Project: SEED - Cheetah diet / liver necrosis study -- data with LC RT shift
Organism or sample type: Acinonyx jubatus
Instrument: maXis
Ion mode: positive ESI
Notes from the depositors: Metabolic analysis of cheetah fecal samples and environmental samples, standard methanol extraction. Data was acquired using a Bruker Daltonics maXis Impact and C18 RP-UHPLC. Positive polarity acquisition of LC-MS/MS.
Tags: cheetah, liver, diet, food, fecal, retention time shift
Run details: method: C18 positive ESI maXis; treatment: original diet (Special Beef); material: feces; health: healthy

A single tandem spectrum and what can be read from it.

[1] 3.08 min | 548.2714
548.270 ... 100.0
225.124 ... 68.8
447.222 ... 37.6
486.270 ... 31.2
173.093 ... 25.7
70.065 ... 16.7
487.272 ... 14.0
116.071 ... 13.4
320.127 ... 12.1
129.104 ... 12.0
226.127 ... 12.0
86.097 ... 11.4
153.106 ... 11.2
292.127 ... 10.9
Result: Small ions: 173.093 C7H13N2O3+, 116.071 C5H10NO2+, 86.097 C5H12N+, 70.065 C4H8N+.
